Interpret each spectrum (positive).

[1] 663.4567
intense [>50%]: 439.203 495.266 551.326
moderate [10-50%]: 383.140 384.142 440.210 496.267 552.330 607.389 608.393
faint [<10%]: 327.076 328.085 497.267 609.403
Likely Tris(2,4-di-tert-butylphenyl)phosphate, CC(C)(C)c1ccc(OP(=O)(Oc2ccc(C(C)(C)C)cc2C(C)(C)C)Oc2ccc(C(C)(C)C)cc2C(C)(C)C)c(C(C)(C)C)c1 (C42H63O4P, [M+H]+). Retention 438 s.
Fragment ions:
327.076 C18H16O4P+
383.140 C22H24O4P+
439.203 C26H32O4P+
495.266 C30H40O4P+
551.326 C34H48O4P+
607.389 C38H56O4P+
609.403 C38H58O4P+
Candidates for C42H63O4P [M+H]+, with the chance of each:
Tris(2,4-di-tert-butylphenyl)phosphate, CC(C)(C)c1ccc(OP(=O)(Oc2ccc(C(C)(C)C)cc2C(C)(C)C)Oc2ccc(C(C)(C)C)cc2C(C)(C)C)c(C(C)(C)C)c1 83%
something else 17%

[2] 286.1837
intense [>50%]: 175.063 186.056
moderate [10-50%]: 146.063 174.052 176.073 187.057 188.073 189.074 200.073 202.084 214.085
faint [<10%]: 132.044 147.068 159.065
Best ion formula, uncertain: C18H24NO2+. A better scan would help confirm this. Retention 432 s.
Fragment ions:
132.044 C8H6NO+
186.056 C11H8NO2+
200.073 C12H10NO2+
202.084 C12H12NO2+
214.085 C13H12NO2+
Candidates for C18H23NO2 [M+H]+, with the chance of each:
1-hydroxy-2-(non-1-en-1-yl)quinolin-4-one, CCCCCCCC=Cc1cc(=O)c2ccccc2n1O 14%
CCCCCCCC=Cc1[nH]c2ccccc2c(=O)c1O (in silico) 5%
something else 81%

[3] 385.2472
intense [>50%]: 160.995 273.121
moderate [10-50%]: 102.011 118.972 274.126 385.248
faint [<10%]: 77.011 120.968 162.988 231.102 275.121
Ion C19H37N4S2+, likely [M+H]+ of C19H36N4S2; structure open. Retention 438 s.
Fragment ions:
118.972 C2H3N2S2+
273.121 C11H21N4S2+
385.248 C19H37N4S2+ (precursor)
Candidates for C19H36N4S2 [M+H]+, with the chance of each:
4,6-bis(octylsulfanyl)-1,3,5-triazin-2-amine, CCCCCCCCSc1nc(N)nc(SCCCCCCCC)n1 23%
6-(dioctylamino)-1H-1,3,5-triazine-2,4-dithione, CCCCCCCCN(CCCCCCCC)c1nc(=S)[nH]c(=S)[nH]1 9%
CCCCC(CC)CSc1nc(N)nc(SCC(CC)CCCC)n1 (in silico) 7%
6-[bis(2-ethylhexyl)amino]-1H-1,3,5-triazine-2,4-dithione, CCCCC(CC)CN(CC(CC)CCCC)c1nc(=S)[nH]c(=S)[nH]1 3%
something else 58%

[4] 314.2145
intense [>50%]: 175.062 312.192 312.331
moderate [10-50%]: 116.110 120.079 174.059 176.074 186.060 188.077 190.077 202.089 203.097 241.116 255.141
Best ion formula, uncertain: C20H28NO2+. A better scan would help confirm this. Some main peaks are unassigned, so the spectrum may be mixed. Retention 432 s.

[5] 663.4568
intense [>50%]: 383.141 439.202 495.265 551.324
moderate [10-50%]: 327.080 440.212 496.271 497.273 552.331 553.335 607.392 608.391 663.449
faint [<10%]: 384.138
Likely Tris(2,4-di-tert-butylphenyl)phosphate, CC(C)(C)c1ccc(OP(=O)(Oc2ccc(C(C)(C)C)cc2C(C)(C)C)Oc2ccc(C(C)(C)C)cc2C(C)(C)C)c(C(C)(C)C)c1 (C42H63O4P, [M+H]+). Retention 436 s.
Fragment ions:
383.141 C22H24O4P+
439.202 C26H32O4P+
495.265 C30H40O4P+
551.324 C34H48O4P+
607.392 C38H56O4P+
663.449 C42H64O4P+ (precursor)
Candidates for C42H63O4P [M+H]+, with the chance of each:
Tris(2,4-di-tert-butylphenyl)phosphate, CC(C)(C)c1ccc(OP(=O)(Oc2ccc(C(C)(C)C)cc2C(C)(C)C)Oc2ccc(C(C)(C)C)cc2C(C)(C)C)c(C(C)(C)C)c1 85%
something else 15%

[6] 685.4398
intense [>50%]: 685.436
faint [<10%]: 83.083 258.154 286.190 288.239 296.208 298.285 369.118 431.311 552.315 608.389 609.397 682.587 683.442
Best ion formula, uncertain: C42H63NaO4P+. Another ion of the same compound would help confirm this. Retention 434 s.

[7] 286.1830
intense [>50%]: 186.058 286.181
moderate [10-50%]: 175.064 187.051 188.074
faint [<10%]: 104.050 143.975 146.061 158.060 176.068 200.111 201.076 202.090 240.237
Likely calcium adduct ion: CaC15H29NNa+. Retention 434 s.

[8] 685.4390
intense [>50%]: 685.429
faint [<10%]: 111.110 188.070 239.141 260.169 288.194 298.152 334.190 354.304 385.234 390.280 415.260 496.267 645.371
Best ion formula, uncertain: C42H63NaO4P+. Another ion of the same compound would help confirm this. Retention 432 s.

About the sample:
Species: Pseudomonas aeruginosa
Mass spectrometer: microTOF LC
Study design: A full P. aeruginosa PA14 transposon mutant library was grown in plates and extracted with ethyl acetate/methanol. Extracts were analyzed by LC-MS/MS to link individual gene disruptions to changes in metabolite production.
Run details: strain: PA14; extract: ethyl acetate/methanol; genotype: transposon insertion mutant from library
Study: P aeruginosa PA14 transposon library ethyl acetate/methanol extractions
Keywords: proteomics
